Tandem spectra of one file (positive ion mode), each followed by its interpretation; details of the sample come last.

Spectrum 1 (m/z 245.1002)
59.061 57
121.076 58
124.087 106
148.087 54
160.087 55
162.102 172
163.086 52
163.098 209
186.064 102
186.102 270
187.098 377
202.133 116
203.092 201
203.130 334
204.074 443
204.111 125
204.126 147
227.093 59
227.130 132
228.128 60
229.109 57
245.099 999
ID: Small ions: 163.098 C8H11N4+, 162.102 C9H12N3+, 160.087 C9H10N3+, 148.087 C8H10N3+, 124.087 C6H10N3+, 121.076 C7H9N2+, 59.061 C2H7N2+. Retention time: 13.8 min.

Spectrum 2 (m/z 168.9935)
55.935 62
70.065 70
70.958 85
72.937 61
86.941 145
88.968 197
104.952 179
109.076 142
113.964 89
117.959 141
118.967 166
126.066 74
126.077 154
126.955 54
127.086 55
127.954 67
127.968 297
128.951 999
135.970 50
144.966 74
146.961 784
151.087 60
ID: Reads as inorganic or metal-containing ion. (p = 0.65). Retention time: 14.0 min.

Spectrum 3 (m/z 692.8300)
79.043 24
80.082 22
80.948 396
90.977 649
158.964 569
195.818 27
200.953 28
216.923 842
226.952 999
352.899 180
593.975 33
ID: Reads as inorganic or metal-containing ion. (p = 0.80). Retention time: 13.9 min.

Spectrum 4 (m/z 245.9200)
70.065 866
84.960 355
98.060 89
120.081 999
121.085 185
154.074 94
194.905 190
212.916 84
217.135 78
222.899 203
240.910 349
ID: Unassigned. Retention time: 14.2 min.

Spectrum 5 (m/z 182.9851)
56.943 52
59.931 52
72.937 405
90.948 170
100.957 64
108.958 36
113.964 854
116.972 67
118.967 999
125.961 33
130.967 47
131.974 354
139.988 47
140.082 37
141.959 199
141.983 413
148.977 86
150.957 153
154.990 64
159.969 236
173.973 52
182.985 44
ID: Reads as inorganic or metal-containing ion. (p = 0.80). Retention time: 13.9 min.

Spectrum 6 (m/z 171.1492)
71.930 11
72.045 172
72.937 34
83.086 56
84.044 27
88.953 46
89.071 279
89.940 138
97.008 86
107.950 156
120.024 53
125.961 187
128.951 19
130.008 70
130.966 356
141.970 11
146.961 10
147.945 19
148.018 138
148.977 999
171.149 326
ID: Tentative composition C9H19N2O+. Some main peaks are unassigned, so the spectrum may be mixed. Retention time: 15.9 min.

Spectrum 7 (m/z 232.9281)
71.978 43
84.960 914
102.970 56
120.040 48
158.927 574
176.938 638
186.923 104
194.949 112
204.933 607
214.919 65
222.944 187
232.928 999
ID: Reads as inorganic or metal-containing ion. (p = 0.80). Retention time: 16.0 min.

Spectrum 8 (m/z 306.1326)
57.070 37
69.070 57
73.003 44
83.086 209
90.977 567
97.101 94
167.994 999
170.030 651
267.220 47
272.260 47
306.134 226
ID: Small ions: 97.101 C7H13+, 83.086 C6H11+, 69.070 C5H9+. Retention time: 13.7 min.

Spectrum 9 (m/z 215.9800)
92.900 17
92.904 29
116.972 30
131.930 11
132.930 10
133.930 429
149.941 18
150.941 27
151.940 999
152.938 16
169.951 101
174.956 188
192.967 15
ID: Reads as inorganic or metal-containing ion. (p = 0.80). Retention time: 14.0 min.

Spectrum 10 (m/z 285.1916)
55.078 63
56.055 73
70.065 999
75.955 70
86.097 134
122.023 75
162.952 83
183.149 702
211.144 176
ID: [M+H]+ of C13H24N4O3; a weak lead is Melanocyte-inhibiting factor, CC(C)CC(NC(=O)C1CCCN1)C(=O)NCC(N)=O or something close to it. Class: Carboxylic acids and derivatives. (p = 0.68). Retention time: 15.1 min.
Fragment ions: 70.065: C4H8N+; 86.097: C5H12N+; 122.023: C6H4NO2+; 183.149: C10H19N2O+; 211.144: C11H19N2O2+ (C2H6N2O lost)

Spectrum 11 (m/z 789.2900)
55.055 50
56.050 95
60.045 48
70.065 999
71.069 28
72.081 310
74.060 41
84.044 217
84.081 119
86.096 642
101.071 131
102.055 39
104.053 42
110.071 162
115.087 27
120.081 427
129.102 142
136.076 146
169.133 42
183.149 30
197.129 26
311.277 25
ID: Small ions: 136.076 C8H10NO+, 129.102 C6H13N2O+, 120.081 C8H10N+, 110.071 C5H8N3+, 101.071 C4H9N2O+, 86.096 C5H12N+, 84.081 C5H10N+, 84.044 C4H6NO+, 72.081 C4H10N+, 70.065 C4H8N+, 56.050 C3H6N+. Often a marker: 120.081 (phenylalanine immonium), 110.071 (histidine immonium), 86.096 (leucine or isoleucine immonium); isomers are possible. Retention time: 14.5 min.

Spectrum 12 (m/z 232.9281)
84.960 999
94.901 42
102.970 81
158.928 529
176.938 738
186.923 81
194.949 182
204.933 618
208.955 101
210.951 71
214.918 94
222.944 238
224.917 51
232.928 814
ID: Reads as inorganic or metal-containing ion. (p = 0.80). Retention time: 14.9 min.

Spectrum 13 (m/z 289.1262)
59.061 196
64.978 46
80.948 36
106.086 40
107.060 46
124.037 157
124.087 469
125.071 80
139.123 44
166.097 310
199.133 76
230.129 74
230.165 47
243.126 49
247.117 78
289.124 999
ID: Small ions: 166.097 C8H12N3O+, 139.123 C8H15N2+, 125.071 C6H9N2O+, 124.087 C6H10N3+, 107.060 C6H7N2+, 106.086 C4H12NO2+, 59.061 C2H7N2+. Retention time: 13.8 min.

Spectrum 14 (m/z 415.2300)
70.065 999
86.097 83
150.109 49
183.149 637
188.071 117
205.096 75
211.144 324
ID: Small ions: 86.097 C5H12N+, 70.065 C4H8N+. Often a marker: 70.065 (proline immonium); isomers are possible. Retention time: 14.4 min.

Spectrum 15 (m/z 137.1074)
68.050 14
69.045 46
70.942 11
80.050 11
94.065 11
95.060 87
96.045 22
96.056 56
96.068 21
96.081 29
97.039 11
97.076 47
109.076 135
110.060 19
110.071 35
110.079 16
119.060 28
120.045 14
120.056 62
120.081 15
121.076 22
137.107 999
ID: C8H13N2+; most likely C8H12N2 as [M+H]+. No structure assigned. (p = 0.81). Retention time: 13.9 min.
Chance of each structure for C8H12N2 [M+H]+: 2,3,5,6-Tetramethylpyrazine, Cc1nc(C)c(C)nc1C, p=6%; 3,5-dimethyl-1-prop-2-enylpyrazole, C=CCn1nc(C)cc1C, p=4%; 2-ethyl-3,5-dimethylpyrazine, CCc1ncc(C)nc1C, p=3%; something else, p=87%
Fragment ions: 68.050: C4H6N+ (C4H7N lost); 69.045: C3H5N2+ (C5H8 lost); 80.050: C5H6N+ (C3H7N lost); 94.065: C6H8N+ (C2H5N lost); 95.060: C5H7N2+ (C3H6 lost); 96.081: C6H10N+ (C2H3N lost); 97.076: C5H9N2+ (C3H4 lost); 109.076: C6H9N2+ (C2H4 lost); 120.081: C8H10N+ (NH3 lost); 121.076: C7H9N2+ (CH4 lost); 137.107: precursor

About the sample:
Instrument: Q Exactive
Run type: blank
Method: C18 RP-UHPLC positive, Q Exactive
Dataset: cheese cultures - Jan 2018
